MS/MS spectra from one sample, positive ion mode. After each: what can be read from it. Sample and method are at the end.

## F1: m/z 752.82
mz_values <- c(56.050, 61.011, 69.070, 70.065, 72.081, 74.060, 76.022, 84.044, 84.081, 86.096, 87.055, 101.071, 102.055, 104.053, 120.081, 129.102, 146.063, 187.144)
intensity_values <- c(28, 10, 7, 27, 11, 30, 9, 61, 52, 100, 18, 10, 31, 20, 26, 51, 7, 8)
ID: Small ions: 120.081 C8H10N+, 102.055 C4H8NO2+, 101.071 C4H9N2O+, 87.055 C3H7N2O+, 86.096 C5H12N+, 84.081 C5H10N+, 84.044 C4H6NO+, 74.060 C3H8NO+, 72.081 C4H10N+, 70.065 C4H8N+, 69.070 C5H9+, 56.050 C3H6N+. Often a marker: 120.081 (phenylalanine immonium), 86.096 (leucine or isoleucine immonium), 84.081 (lysine or pipecolate immonium); isomers are possible. tR 141 s.

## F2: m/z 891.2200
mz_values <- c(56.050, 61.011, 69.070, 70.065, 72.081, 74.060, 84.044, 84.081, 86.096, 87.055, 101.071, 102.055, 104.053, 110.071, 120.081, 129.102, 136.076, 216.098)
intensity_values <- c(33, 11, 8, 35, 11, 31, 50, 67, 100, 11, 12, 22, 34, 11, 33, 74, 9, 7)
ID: Small ions: 120.081 C8H10N+, 110.071 C5H8N3+, 102.055 C4H8NO2+, 101.071 C4H9N2O+, 87.055 C3H7N2O+, 86.096 C5H12N+, 84.081 C5H10N+, 84.044 C4H6NO+, 74.060 C3H8NO+, 72.081 C4H10N+, 70.065 C4H8N+, 69.070 C5H9+, 56.050 C3H6N+. Often a marker: 120.081 (phenylalanine immonium), 86.096 (leucine or isoleucine immonium), 84.081 (lysine or pipecolate immonium); isomers are possible. tR 142 s.

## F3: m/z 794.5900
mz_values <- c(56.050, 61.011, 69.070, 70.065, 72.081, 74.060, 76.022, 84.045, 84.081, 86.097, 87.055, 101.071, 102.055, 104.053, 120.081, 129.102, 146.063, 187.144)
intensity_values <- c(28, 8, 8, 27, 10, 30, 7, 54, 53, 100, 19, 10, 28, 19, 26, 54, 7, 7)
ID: Small ions: 129.102 C6H13N2O+, 120.081 C8H10N+, 102.055 C4H8NO2+, 101.071 C4H9N2O+, 87.055 C3H7N2O+, 86.097 C5H12N+, 84.081 C5H10N+, 84.045 C4H6NO+, 74.060 C3H8NO+, 72.081 C4H10N+, 70.065 C4H8N+, 69.070 C5H9+, 56.050 C3H6N+. Often a marker: 120.081 (phenylalanine immonium), 86.097 (leucine or isoleucine immonium), 84.081 (lysine or pipecolate immonium); isomers are possible. tR 145 s.

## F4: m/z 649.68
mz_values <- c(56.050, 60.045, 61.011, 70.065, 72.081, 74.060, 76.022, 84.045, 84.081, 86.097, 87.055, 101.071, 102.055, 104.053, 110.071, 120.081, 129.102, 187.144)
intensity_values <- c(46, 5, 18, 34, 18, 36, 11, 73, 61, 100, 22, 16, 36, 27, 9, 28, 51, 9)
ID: Small ions: 129.102 C6H13N2O+, 120.081 C8H10N+, 110.071 C5H8N3+, 102.055 C4H8NO2+, 101.071 C4H9N2O+, 87.055 C3H7N2O+, 86.097 C5H12N+, 84.081 C5H10N+, 84.045 C4H6NO+, 74.060 C3H8NO+, 72.081 C4H10N+, 70.065 C4H8N+, 56.050 C3H6N+. Often a marker: 120.081 (phenylalanine immonium), 86.097 (leucine or isoleucine immonium), 84.081 (lysine or pipecolate immonium); isomers are possible. tR 147 s.

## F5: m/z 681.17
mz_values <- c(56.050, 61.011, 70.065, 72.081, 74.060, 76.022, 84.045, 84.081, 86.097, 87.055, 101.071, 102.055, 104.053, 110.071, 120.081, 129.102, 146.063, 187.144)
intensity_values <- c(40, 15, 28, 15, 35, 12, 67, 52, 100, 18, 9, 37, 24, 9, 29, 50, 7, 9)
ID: Small ions: 129.102 C6H13N2O+, 120.081 C8H10N+, 110.071 C5H8N3+, 102.055 C4H8NO2+, 101.071 C4H9N2O+, 87.055 C3H7N2O+, 86.097 C5H12N+, 84.081 C5H10N+, 84.045 C4H6NO+, 74.060 C3H8NO+, 72.081 C4H10N+, 70.065 C4H8N+, 56.050 C3H6N+. Often a marker: 120.081 (phenylalanine immonium), 86.097 (leucine or isoleucine immonium), 84.081 (lysine or pipecolate immonium); isomers are possible. tR 148 s.

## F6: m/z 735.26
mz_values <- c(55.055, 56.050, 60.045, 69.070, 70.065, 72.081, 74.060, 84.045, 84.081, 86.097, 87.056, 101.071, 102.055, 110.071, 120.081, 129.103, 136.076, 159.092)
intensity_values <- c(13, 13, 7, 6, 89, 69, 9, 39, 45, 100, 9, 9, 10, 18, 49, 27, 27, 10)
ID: Small ions: 159.092 C10H11N2+, 136.076 C8H10NO+, 129.103 C6H13N2O+, 120.081 C8H10N+, 110.071 C5H8N3+, 102.055 C4H8NO2+, 101.071 C4H9N2O+, 87.056 C3H7N2O+, 86.097 C5H12N+, 84.081 C5H10N+, 84.045 C4H6NO+, 74.060 C3H8NO+, 72.081 C4H10N+, 70.065 C4H8N+, 69.070 C5H9+, 60.045 C2H6NO+, 56.050 C3H6N+, 55.055 C4H7+. Often a marker: 136.076 (tyrosine immonium), 120.081 (phenylalanine immonium), 110.071 (histidine immonium); isomers are possible. tR 153 s.

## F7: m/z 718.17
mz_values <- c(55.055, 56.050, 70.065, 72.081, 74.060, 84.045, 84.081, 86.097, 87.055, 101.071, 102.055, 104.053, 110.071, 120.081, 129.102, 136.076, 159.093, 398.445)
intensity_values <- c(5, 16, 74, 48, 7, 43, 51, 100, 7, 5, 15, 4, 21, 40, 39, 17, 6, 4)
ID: Small ions: 136.076 C8H10NO+, 129.102 C6H13N2O+, 120.081 C8H10N+, 110.071 C5H8N3+, 102.055 C4H8NO2+, 87.055 C3H7N2O+, 86.097 C5H12N+, 84.081 C5H10N+, 84.045 C4H6NO+, 74.060 C3H8NO+, 72.081 C4H10N+, 70.065 C4H8N+, 56.050 C3H6N+. Often a marker: 136.076 (tyrosine immonium), 120.081 (phenylalanine immonium), 110.071 (histidine immonium); isomers are possible. tR 154 s.

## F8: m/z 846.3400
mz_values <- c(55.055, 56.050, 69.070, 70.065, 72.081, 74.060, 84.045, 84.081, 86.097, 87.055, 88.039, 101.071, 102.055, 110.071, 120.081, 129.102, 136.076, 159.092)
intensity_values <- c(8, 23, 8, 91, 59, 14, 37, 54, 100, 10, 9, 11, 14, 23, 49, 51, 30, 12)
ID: Small ions: 159.092 C10H11N2+, 129.102 C6H13N2O+, 120.081 C8H10N+, 110.071 C5H8N3+, 102.055 C4H8NO2+, 101.071 C4H9N2O+, 88.039 C3H6NO2+, 87.055 C3H7N2O+, 86.097 C5H12N+, 84.081 C5H10N+, 84.045 C4H6NO+, 74.060 C3H8NO+, 72.081 C4H10N+, 70.065 C4H8N+, 69.070 C5H9+, 56.050 C3H6N+, 55.055 C4H7+. Often a marker: 120.081 (phenylalanine immonium), 110.071 (histidine immonium), 86.097 (leucine or isoleucine immonium); isomers are possible. tR 156 s.

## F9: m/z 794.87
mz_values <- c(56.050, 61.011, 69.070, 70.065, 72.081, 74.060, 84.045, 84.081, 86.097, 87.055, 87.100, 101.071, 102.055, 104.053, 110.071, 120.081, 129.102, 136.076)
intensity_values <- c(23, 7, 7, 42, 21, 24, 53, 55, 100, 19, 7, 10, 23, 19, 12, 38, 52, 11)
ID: Small ions: 136.076 C8H10NO+, 129.102 C6H13N2O+, 120.081 C8H10N+, 110.071 C5H8N3+, 102.055 C4H8NO2+, 101.071 C4H9N2O+, 87.055 C3H7N2O+, 86.097 C5H12N+, 84.081 C5H10N+, 84.045 C4H6NO+, 74.060 C3H8NO+, 72.081 C4H10N+, 70.065 C4H8N+, 69.070 C5H9+, 56.050 C3H6N+. Often a marker: 120.081 (phenylalanine immonium), 86.097 (leucine or isoleucine immonium), 84.081 (lysine or pipecolate immonium); isomers are possible. tR 180 s.

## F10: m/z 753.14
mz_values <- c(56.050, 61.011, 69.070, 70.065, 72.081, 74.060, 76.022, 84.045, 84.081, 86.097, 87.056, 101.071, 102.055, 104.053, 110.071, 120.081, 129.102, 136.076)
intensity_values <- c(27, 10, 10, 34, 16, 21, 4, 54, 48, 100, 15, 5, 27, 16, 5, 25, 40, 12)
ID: Small ions: 136.076 C8H10NO+, 129.102 C6H13N2O+, 120.081 C8H10N+, 102.055 C4H8NO2+, 101.071 C4H9N2O+, 87.056 C3H7N2O+, 86.097 C5H12N+, 84.081 C5H10N+, 84.045 C4H6NO+, 74.060 C3H8NO+, 72.081 C4H10N+, 70.065 C4H8N+, 69.070 C5H9+, 56.050 C3H6N+. Often a marker: 120.081 (phenylalanine immonium), 86.097 (leucine or isoleucine immonium), 84.081 (lysine or pipecolate immonium); isomers are possible. tR 184 s.

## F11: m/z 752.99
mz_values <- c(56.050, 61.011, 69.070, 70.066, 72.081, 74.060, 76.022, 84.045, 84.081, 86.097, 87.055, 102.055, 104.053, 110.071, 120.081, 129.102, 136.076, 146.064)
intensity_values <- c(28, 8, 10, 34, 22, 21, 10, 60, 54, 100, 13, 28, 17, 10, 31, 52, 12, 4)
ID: Small ions: 136.076 C8H10NO+, 129.102 C6H13N2O+, 120.081 C8H10N+, 110.071 C5H8N3+, 102.055 C4H8NO2+, 87.055 C3H7N2O+, 86.097 C5H12N+, 84.081 C5H10N+, 84.045 C4H6NO+, 74.060 C3H8NO+, 72.081 C4H10N+, 70.066 C4H8N+, 69.070 C5H9+, 56.050 C3H6N+. Often a marker: 120.081 (phenylalanine immonium), 86.097 (leucine or isoleucine immonium), 84.081 (lysine or pipecolate immonium); isomers are possible. tR 187 s.

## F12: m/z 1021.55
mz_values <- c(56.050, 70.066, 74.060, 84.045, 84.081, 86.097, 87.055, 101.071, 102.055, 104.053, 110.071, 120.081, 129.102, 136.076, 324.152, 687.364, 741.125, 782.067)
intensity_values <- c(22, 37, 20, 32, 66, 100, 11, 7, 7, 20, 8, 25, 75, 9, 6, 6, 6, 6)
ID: Small ions: 136.076 C8H10NO+, 120.081 C8H10N+, 110.071 C5H8N3+, 102.055 C4H8NO2+, 101.071 C4H9N2O+, 87.055 C3H7N2O+, 86.097 C5H12N+, 84.081 C5H10N+, 84.045 C4H6NO+, 74.060 C3H8NO+, 70.066 C4H8N+, 56.050 C3H6N+. Often a marker: 120.081 (phenylalanine immonium), 86.097 (leucine or isoleucine immonium), 84.081 (lysine or pipecolate immonium); isomers are possible. tR 205 s.

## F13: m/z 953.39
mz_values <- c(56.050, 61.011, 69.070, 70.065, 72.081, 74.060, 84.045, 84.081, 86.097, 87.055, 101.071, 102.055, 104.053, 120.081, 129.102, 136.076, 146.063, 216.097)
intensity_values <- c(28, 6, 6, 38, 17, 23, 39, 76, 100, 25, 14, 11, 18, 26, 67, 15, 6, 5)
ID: Small ions: 136.076 C8H10NO+, 129.102 C6H13N2O+, 120.081 C8H10N+, 102.055 C4H8NO2+, 101.071 C4H9N2O+, 87.055 C3H7N2O+, 86.097 C5H12N+, 84.081 C5H10N+, 84.045 C4H6NO+, 74.060 C3H8NO+, 72.081 C4H10N+, 70.065 C4H8N+, 69.070 C5H9+, 56.050 C3H6N+. Often a marker: 120.081 (phenylalanine immonium), 86.097 (leucine or isoleucine immonium), 84.081 (lysine or pipecolate immonium); isomers are possible. tR 208 s.

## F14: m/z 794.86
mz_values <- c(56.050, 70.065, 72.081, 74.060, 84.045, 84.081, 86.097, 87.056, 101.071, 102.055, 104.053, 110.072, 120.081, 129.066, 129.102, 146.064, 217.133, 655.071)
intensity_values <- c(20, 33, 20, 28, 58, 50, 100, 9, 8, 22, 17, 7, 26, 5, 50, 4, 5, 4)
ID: Small ions: 129.102 C6H13N2O+, 129.066 C5H9N2O2+, 120.081 C8H10N+, 102.055 C4H8NO2+, 101.071 C4H9N2O+, 87.056 C3H7N2O+, 86.097 C5H12N+, 84.081 C5H10N+, 84.045 C4H6NO+, 74.060 C3H8NO+, 72.081 C4H10N+, 70.065 C4H8N+, 56.050 C3H6N+. Often a marker: 120.081 (phenylalanine immonium), 86.097 (leucine or isoleucine immonium), 84.081 (lysine or pipecolate immonium); isomers are possible. tR 215 s.

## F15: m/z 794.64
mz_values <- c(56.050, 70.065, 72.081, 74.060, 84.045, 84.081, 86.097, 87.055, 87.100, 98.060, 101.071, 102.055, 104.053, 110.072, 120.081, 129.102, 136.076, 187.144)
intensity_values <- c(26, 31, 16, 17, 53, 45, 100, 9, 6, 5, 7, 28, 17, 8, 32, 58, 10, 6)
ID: Small ions: 136.076 C8H10NO+, 129.102 C6H13N2O+, 120.081 C8H10N+, 102.055 C4H8NO2+, 101.071 C4H9N2O+, 98.060 C5H8NO+, 87.055 C3H7N2O+, 86.097 C5H12N+, 84.081 C5H10N+, 84.045 C4H6NO+, 74.060 C3H8NO+, 72.081 C4H10N+, 70.065 C4H8N+, 56.050 C3H6N+. Often a marker: 120.081 (phenylalanine immonium), 86.097 (leucine or isoleucine immonium), 84.081 (lysine or pipecolate immonium); isomers are possible. tR 217 s.

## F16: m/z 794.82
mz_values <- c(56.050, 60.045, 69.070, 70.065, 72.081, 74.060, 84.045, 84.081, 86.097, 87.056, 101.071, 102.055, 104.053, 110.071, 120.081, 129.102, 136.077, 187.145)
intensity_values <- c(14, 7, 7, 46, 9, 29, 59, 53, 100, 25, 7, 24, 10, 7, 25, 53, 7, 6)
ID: Small ions: 129.102 C6H13N2O+, 120.081 C8H10N+, 110.071 C5H8N3+, 102.055 C4H8NO2+, 101.071 C4H9N2O+, 87.056 C3H7N2O+, 86.097 C5H12N+, 84.081 C5H10N+, 84.045 C4H6NO+, 74.060 C3H8NO+, 72.081 C4H10N+, 70.065 C4H8N+, 69.070 C5H9+, 60.045 C2H6NO+, 56.050 C3H6N+. Often a marker: 120.081 (phenylalanine immonium), 86.097 (leucine or isoleucine immonium), 84.081 (lysine or pipecolate immonium); isomers are possible. tR 221 s.

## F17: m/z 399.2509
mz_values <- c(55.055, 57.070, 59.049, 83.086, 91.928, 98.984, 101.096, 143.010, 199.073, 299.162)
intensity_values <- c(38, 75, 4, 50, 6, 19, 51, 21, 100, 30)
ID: Small ions: 101.096 C6H13O+, 83.086 C6H11+, 57.070 C4H9+, 55.055 C4H7+. tR 229 s.

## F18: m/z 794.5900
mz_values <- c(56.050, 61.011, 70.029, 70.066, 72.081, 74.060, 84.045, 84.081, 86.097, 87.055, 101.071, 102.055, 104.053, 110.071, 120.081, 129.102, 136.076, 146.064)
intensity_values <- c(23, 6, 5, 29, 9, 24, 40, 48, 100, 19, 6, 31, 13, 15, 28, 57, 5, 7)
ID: Small ions: 120.081 C8H10N+, 110.071 C5H8N3+, 102.055 C4H8NO2+, 101.071 C4H9N2O+, 87.055 C3H7N2O+, 86.097 C5H12N+, 84.081 C5H10N+, 84.045 C4H6NO+, 74.060 C3H8NO+, 72.081 C4H10N+, 70.066 C4H8N+, 56.050 C3H6N+. Often a marker: 120.081 (phenylalanine immonium), 86.097 (leucine or isoleucine immonium), 84.081 (lysine or pipecolate immonium); isomers are possible. tR 521 s.

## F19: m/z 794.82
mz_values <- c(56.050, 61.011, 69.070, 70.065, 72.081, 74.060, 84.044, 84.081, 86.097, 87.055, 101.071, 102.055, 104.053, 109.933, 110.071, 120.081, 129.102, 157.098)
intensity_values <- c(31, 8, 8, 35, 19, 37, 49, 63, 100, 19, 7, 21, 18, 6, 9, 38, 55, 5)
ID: Small ions: 129.102 C6H13N2O+, 120.081 C8H10N+, 110.071 C5H8N3+, 102.055 C4H8NO2+, 101.071 C4H9N2O+, 87.055 C3H7N2O+, 86.097 C5H12N+, 84.081 C5H10N+, 84.044 C4H6NO+, 74.060 C3H8NO+, 72.081 C4H10N+, 70.065 C4H8N+, 69.070 C5H9+, 56.050 C3H6N+. Often a marker: 120.081 (phenylalanine immonium), 86.097 (leucine or isoleucine immonium), 84.081 (lysine or pipecolate immonium); isomers are possible. tR 524 s.

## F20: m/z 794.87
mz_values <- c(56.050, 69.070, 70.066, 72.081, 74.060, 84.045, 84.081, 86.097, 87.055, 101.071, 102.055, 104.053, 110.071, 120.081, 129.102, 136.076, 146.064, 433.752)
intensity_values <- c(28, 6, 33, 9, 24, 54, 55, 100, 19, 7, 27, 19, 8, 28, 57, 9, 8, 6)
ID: Small ions: 136.076 C8H10NO+, 120.081 C8H10N+, 110.071 C5H8N3+, 102.055 C4H8NO2+, 101.071 C4H9N2O+, 87.055 C3H7N2O+, 86.097 C5H12N+, 84.081 C5H10N+, 84.045 C4H6NO+, 74.060 C3H8NO+, 72.081 C4H10N+, 70.066 C4H8N+, 69.070 C5H9+, 56.050 C3H6N+. Often a marker: 120.081 (phenylalanine immonium), 86.097 (leucine or isoleucine immonium), 84.081 (lysine or pipecolate immonium); isomers are possible. tR 525 s.

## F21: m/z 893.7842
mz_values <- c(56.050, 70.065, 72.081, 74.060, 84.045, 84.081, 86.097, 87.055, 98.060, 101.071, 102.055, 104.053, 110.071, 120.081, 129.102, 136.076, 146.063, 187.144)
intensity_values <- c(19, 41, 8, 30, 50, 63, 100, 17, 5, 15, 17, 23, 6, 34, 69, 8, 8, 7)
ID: Small ions: 136.076 C8H10NO+, 129.102 C6H13N2O+, 120.081 C8H10N+, 110.071 C5H8N3+, 102.055 C4H8NO2+, 101.071 C4H9N2O+, 98.060 C5H8NO+, 87.055 C3H7N2O+, 86.097 C5H12N+, 84.081 C5H10N+, 84.045 C4H6NO+, 74.060 C3H8NO+, 72.081 C4H10N+, 70.065 C4H8N+, 56.050 C3H6N+. Often a marker: 120.081 (phenylalanine immonium), 86.097 (leucine or isoleucine immonium), 84.081 (lysine or pipecolate immonium); isomers are possible. tR 526 s.

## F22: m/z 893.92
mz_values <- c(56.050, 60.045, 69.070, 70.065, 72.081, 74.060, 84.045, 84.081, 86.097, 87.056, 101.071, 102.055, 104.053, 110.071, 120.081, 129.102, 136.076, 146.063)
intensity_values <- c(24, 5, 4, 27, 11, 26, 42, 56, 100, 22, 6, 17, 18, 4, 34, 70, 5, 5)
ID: Small ions: 129.102 C6H13N2O+, 120.081 C8H10N+, 102.055 C4H8NO2+, 101.071 C4H9N2O+, 87.056 C3H7N2O+, 86.097 C5H12N+, 84.081 C5H10N+, 84.045 C4H6NO+, 74.060 C3H8NO+, 72.081 C4H10N+, 70.065 C4H8N+, 56.050 C3H6N+. Often a marker: 120.081 (phenylalanine immonium), 86.097 (leucine or isoleucine immonium), 84.081 (lysine or pipecolate immonium); isomers are possible. tR 528 s.

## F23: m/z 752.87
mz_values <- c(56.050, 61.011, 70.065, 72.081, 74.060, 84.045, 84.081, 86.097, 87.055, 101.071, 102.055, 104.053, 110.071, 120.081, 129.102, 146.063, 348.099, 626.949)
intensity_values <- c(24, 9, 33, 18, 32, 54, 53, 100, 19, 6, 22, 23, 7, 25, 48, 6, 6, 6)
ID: Small ions: 129.102 C6H13N2O+, 120.081 C8H10N+, 110.071 C5H8N3+, 102.055 C4H8NO2+, 101.071 C4H9N2O+, 87.055 C3H7N2O+, 86.097 C5H12N+, 84.081 C5H10N+, 84.045 C4H6NO+, 74.060 C3H8NO+, 72.081 C4H10N+, 70.065 C4H8N+, 56.050 C3H6N+. Often a marker: 120.081 (phenylalanine immonium), 86.097 (leucine or isoleucine immonium), 84.081 (lysine or pipecolate immonium); isomers are possible. tR 535 s.

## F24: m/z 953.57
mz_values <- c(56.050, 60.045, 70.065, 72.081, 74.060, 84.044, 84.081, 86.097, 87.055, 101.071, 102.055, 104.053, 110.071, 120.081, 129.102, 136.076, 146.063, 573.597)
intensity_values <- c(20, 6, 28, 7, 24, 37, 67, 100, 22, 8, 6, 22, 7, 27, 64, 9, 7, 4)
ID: Small ions: 136.076 C8H10NO+, 129.102 C6H13N2O+, 120.081 C8H10N+, 110.071 C5H8N3+, 102.055 C4H8NO2+, 101.071 C4H9N2O+, 87.055 C3H7N2O+, 86.097 C5H12N+, 84.081 C5H10N+, 84.044 C4H6NO+, 74.060 C3H8NO+, 72.081 C4H10N+, 70.065 C4H8N+, 60.045 C2H6NO+, 56.050 C3H6N+. Often a marker: 120.081 (phenylalanine immonium), 86.097 (leucine or isoleucine immonium), 84.081 (lysine or pipecolate immonium); isomers are possible. tR 541 s.

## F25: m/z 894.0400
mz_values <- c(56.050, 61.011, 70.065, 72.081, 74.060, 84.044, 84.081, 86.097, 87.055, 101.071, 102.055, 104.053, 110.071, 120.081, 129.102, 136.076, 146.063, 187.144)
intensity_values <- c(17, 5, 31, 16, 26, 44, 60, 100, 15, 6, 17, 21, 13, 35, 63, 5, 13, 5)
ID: Small ions: 136.076 C8H10NO+, 129.102 C6H13N2O+, 120.081 C8H10N+, 110.071 C5H8N3+, 102.055 C4H8NO2+, 101.071 C4H9N2O+, 87.055 C3H7N2O+, 86.097 C5H12N+, 84.081 C5H10N+, 84.044 C4H6NO+, 74.060 C3H8NO+, 72.081 C4H10N+, 70.065 C4H8N+, 56.050 C3H6N+. Often a marker: 120.081 (phenylalanine immonium), 86.097 (leucine or isoleucine immonium), 84.081 (lysine or pipecolate immonium); isomers are possible. tR 544 s.

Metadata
Instrument: Q Exactive
Method: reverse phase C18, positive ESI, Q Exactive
Run type: blank
Study: ABX 3D Mouse Plates 1-16
Accession: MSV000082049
